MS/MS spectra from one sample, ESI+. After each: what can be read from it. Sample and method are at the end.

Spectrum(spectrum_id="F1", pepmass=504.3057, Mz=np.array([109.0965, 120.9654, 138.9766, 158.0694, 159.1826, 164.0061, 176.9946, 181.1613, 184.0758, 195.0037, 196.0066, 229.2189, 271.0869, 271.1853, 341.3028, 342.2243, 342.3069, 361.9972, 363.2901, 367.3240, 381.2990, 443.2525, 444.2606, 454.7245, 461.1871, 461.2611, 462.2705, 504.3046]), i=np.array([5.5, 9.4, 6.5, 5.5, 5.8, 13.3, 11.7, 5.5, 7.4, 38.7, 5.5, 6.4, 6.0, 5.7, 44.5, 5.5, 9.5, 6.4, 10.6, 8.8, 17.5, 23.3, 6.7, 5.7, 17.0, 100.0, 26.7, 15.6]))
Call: Ion formula C23H48NNaO7P+; adduct and structure open. Elutes at 256 s.

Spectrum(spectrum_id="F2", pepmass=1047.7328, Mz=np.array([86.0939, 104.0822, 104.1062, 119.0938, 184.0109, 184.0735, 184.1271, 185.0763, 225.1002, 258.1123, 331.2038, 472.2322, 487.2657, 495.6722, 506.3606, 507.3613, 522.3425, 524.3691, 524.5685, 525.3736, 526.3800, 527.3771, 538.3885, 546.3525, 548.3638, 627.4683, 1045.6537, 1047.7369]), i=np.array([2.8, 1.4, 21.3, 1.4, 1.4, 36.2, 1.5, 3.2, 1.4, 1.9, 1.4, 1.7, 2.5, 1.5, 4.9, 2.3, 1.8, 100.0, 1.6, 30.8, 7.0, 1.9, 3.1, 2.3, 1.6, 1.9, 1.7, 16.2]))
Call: Ion formula C52H109N2O14P2+; adduct and structure open. Much of the strong signal is not assigned to this ion. Elutes at 259 s.

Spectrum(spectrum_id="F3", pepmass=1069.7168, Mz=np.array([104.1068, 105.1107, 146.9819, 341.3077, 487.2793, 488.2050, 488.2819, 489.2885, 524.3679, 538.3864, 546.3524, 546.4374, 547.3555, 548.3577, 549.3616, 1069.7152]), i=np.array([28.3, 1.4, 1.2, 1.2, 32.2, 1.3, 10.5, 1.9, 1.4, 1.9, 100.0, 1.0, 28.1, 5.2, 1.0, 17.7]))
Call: Ion formula C52H108N2NaO14P2+; adduct and structure open. Much of the strong signal is not assigned to this ion. Elutes at 261 s.

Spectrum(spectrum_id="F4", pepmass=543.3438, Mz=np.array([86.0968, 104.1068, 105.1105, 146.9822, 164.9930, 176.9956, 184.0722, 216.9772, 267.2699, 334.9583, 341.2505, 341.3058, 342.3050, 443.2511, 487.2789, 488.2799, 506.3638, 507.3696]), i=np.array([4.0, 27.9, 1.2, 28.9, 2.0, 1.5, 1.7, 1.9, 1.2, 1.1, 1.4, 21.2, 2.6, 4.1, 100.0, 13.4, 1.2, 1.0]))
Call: Best ion formula, uncertain: C27H53NaO7P+. Another ion of the same compound would help confirm this. Confidence 0.70. Elutes at 263 s.
Assigned peaks: 146.9822 = C2H5NaO4P+ | 341.3058 = C21H41O3+ | 443.2511 = C21H41NaO6P+ | 487.2789 = C23H45NaO7P+

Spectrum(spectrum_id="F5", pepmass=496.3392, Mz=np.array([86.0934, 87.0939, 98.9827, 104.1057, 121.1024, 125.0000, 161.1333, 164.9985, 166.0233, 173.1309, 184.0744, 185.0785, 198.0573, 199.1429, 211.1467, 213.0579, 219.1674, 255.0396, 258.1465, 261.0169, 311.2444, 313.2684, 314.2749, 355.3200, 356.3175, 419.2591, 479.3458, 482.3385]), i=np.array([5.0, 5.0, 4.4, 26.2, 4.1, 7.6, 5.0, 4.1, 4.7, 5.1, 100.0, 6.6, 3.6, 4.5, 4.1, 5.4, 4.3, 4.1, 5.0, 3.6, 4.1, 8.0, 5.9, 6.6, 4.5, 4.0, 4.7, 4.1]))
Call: Ion formula C24H51NO7P+; adduct and structure open. This scan alone may not settle the call. Elutes at 268 s.

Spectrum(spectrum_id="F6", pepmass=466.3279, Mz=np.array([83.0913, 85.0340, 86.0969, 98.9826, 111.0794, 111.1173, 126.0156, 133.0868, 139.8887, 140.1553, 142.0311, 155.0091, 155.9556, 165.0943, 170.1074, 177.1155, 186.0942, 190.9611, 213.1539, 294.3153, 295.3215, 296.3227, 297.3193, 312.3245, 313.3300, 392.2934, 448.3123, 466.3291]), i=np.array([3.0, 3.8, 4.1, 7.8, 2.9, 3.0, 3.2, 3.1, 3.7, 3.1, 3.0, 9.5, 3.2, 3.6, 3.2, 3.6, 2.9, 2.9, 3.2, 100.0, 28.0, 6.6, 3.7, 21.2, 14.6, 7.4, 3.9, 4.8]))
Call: Probably LPE O-18:1, C23H48NO6P, as [M+H]+. This scan alone may not settle the call. Confidence 0.71. Elutes at 269 s.
Assigned peaks: 86.0969 = C5H12N+ | 294.3153 = C20H40N+ | 312.3245 = C20H42NO+ | 392.2934 = C20H43NO4P+ | 466.3291 = C23H49NO6P+ (precursor)

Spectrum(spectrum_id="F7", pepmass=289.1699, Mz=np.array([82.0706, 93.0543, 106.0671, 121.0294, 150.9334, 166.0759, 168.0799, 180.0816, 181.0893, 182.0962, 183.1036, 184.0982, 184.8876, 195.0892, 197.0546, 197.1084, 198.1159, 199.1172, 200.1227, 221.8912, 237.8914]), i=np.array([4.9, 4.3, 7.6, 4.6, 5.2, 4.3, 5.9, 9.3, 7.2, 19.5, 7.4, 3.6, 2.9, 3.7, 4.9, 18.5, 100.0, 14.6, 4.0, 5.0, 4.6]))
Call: Ranked ion formulas (unconfirmed): C20H21N2+, score 0.71. Top candidate: [M+H]+ of C20H20N2. Assuming C20H21N2+: assigned ions: 182.0962 C13H12N+, 180.0816 C13H10N+, 168.0799 C12H10N+. Elutes at 272 s.

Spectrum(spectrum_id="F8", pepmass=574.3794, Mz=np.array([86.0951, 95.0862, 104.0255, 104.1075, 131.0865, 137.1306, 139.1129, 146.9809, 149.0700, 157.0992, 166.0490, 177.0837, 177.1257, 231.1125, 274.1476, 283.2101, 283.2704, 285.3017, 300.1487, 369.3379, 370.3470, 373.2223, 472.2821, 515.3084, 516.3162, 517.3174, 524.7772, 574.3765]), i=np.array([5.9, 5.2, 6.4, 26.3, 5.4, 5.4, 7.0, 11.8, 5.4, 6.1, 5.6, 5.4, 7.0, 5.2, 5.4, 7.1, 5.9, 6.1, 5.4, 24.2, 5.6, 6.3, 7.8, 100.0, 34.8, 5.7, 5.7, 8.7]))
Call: Low-mass fragments fit 104.1075 C5H14NO+, 95.0862 C7H11+. Elutes at 274 s.

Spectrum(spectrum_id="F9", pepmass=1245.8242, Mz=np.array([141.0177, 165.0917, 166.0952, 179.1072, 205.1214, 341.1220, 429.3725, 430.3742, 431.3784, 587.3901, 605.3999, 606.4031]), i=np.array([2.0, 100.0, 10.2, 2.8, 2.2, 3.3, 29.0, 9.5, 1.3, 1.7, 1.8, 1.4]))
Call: C70H117O18+; most likely C35H58O9 as [2M+H]+. No structure assigned. Another ion of the same compound would help confirm this. Confidence 0.72. Elutes at 279 s.
Assigned peaks: 165.0917 = C10H13O2+ | 429.3725 = C29H49O2+

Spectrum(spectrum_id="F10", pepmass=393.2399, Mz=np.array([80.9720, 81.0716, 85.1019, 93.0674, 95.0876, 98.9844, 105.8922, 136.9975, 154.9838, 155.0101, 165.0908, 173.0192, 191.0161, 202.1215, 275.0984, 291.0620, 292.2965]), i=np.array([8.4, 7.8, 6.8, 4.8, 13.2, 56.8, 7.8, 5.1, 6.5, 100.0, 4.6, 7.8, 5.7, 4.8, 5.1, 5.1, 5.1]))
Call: Best ion formula, uncertain: C19H38O6P+. This scan alone may not settle the call. Confidence 0.84. Elutes at 281 s.
Assigned peaks: 85.1019 = C6H13+ | 98.9844 = H4O4P+ | 155.0101 = C3H8O5P+ | 165.0908 = C10H13O2+

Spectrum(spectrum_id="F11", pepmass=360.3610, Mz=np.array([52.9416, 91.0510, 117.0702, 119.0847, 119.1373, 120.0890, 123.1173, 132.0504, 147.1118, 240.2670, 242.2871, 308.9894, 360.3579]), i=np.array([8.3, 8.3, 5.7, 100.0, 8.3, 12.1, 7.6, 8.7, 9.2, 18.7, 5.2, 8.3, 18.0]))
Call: Ion formula C25H46N+; adduct and structure open. Class: Benzene and substituted derivatives. This scan alone may not settle the call. Confidence 0.96. Elutes at 284 s.
Assigned peaks: 117.0702 = C9H9+ | 119.0847 = C9H11+ | 123.1173 = C9H15+ | 360.3579 = C25H46N+ (precursor)

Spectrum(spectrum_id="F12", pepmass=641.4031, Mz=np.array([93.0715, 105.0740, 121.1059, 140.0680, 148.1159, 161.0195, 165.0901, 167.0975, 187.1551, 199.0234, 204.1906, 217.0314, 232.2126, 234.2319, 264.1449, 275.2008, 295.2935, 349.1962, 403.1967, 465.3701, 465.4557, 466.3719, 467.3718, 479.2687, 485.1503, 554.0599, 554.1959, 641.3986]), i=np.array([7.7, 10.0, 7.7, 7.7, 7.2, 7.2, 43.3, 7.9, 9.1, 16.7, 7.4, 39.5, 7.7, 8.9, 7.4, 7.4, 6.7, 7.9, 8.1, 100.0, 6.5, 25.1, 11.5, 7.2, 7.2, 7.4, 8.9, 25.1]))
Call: Best ion formula, uncertain: C36H58NaO8+. Confidence 0.71. Elutes at 292 s.
Assigned peaks: 165.0901 = C10H13O2+ | 199.0234 = C8H7O6+ | 217.0314 = C6H10NaO7+ | 275.2008 = C18H27O2+ | 349.1962 = C27H25+ | 465.3701 = C30H50NaO2+ | 641.3986 = C36H58NaO8+ (precursor)

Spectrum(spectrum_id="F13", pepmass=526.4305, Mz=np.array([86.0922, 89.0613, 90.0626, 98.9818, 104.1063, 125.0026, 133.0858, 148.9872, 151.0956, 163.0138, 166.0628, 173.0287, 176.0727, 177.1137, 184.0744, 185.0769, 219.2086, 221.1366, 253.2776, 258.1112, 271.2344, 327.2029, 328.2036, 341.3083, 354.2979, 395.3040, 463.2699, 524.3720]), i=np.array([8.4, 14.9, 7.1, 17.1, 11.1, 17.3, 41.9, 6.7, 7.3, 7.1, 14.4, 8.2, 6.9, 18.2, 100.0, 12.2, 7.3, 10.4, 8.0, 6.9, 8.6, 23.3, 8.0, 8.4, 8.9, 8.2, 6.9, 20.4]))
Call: Low-mass fragments fit 133.0858 C6H13O3+, 104.1063 C5H14NO+. Elutes at 293 s.

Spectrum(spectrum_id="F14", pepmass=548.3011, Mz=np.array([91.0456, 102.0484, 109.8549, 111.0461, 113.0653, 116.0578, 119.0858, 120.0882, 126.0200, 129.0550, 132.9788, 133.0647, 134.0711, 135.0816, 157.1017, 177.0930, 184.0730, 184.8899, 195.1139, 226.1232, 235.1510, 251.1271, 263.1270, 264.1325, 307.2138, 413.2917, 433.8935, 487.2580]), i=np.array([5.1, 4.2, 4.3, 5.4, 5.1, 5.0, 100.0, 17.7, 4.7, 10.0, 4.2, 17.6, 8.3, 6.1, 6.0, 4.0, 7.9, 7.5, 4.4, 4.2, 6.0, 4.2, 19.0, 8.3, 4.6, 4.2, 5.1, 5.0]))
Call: Low-mass fragments fit 157.1017 C12H13+, 134.0711 C7H8N3+, 129.0550 C6H9O3+, 119.0858 C9H11+. Elutes at 344 s.

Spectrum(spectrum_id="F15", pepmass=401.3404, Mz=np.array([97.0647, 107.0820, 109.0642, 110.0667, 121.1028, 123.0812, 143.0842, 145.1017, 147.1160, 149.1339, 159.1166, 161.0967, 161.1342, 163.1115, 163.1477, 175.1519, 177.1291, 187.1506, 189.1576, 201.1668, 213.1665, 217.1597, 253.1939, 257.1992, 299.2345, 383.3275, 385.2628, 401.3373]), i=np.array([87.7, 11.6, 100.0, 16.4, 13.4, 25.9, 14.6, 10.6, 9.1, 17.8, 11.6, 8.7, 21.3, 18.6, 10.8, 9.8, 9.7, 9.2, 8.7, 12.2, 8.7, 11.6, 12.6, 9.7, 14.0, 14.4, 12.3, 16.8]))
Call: Ion formula C27H45O2+; adduct and structure open. Class: Steroids and steroid derivatives. This scan alone may not settle the call. Confidence 0.98. Elutes at 346 s.
Candidates for C27H44O2 [M+H]+, with the chance of each: 7-alpha-hydroxy-4-cholesten-3-one, CC(C)CCCC(C)C1CCC2C3C(O)CC4=CC(=O)CCC4(C)C3CCC12C, p=0.20 | alfacalcidol, C=C1C(=CC=C2CCCC3(C)C2CCC3C(C)CCCC(C)C)CC(O)CC1O, p=0.10 | 3-oxocholest-4-en-26-ol, CC(CO)CCCC(C)C1CCC2C3CCC4=CC(=O)CCC4(C)C3CCC12C, p=0.07 | CC(C)CCC(O)C(C)C1CCC2C3CCC4=CC(=O)CCC4(C)C3CCC12C, p=0.05 | CC(C)CCCC(C)C1CCC2C3CC(O)C4=CC(=O)CCC4(C)C3CCC12C, p=0.05 | none of these, p=0.53
Assigned peaks: 97.0647 = C6H9O+ | 109.0642 = C7H9O+ | 123.0812 = C8H11O+ | 145.1017 = C11H13+ | 147.1160 = C11H15+ | 159.1166 = C12H15+ | 161.0967 = C11H13O+ | 163.1115 = C11H15O+ | 163.1477 = C12H19+ | 401.3373 = C27H45O2+ (precursor)

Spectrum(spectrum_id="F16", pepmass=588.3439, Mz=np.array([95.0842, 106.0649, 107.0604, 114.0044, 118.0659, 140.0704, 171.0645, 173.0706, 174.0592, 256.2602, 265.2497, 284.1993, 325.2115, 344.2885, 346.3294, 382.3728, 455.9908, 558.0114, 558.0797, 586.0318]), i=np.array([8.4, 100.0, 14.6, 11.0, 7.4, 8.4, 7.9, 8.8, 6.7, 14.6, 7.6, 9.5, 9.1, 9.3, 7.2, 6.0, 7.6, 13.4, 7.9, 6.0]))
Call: Low-mass fragments fit 140.0704 C7H10NO2+, 107.0604 C6H7N2+, 106.0649 C7H8N+. Elutes at 350 s.

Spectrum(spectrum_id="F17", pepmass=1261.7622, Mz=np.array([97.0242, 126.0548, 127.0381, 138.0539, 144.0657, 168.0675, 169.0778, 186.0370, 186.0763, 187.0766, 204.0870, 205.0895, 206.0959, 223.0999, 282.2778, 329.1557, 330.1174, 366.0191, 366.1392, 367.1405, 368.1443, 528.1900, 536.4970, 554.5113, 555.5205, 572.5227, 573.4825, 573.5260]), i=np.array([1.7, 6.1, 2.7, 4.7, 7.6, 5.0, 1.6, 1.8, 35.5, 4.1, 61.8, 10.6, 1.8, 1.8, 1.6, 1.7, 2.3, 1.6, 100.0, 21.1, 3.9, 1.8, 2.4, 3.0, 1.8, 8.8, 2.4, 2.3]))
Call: Low-mass fragments fit 144.0657 C6H10NO3+, 126.0548 C6H8NO2+. Elutes at 360 s.

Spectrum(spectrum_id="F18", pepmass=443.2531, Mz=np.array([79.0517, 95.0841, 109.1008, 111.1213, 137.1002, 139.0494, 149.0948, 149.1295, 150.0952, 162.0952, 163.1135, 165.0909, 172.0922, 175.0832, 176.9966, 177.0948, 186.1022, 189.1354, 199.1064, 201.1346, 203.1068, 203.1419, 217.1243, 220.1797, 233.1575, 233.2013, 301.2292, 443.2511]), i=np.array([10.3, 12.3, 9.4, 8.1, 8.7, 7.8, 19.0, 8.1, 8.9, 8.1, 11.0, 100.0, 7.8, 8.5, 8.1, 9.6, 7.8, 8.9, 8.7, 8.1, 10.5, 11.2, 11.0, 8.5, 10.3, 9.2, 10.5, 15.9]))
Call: Best ion formula, uncertain: C25H35N2O5+. Confidence 0.57. Elutes at 361 s.
Assigned peaks: 109.1008 = C8H13+ | 139.0494 = C6H7N2O2+ | 165.0909 = C10H13O2+ | 203.1068 = C13H15O2+ | 203.1419 = C14H19O+ | 233.2013 = C15H25N2+ | 443.2511 = C25H35N2O5+ (precursor)

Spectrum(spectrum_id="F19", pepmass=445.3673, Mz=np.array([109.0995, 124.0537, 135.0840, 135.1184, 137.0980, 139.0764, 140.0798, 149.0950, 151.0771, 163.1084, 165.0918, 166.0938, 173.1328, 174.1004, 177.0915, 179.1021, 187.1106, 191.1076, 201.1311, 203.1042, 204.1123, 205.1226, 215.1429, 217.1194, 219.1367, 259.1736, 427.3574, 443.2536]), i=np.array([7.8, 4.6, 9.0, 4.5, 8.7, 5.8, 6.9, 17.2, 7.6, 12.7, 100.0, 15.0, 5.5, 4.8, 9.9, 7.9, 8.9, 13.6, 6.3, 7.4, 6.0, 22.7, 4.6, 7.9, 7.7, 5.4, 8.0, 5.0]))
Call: Ion formula C29H49O3+; adduct and structure open. This scan alone may not settle the call. Confidence 0.96. Elutes at 362 s.
Assigned peaks: 165.0918 = C10H13O2+ | 173.1328 = C13H17+ | 177.0915 = C11H13O2+ | 187.1106 = C13H15O+ | 205.1226 = C13H17O2+ | 215.1429 = C15H19O+ | 427.3574 = C29H47O2+

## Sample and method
Organism or sample type: Mus musculus
Instrument: impact
Material: feces
Genotype: ApoE knockout
Title: ApoE-Knockout Mice Hypoxia Antibiotics
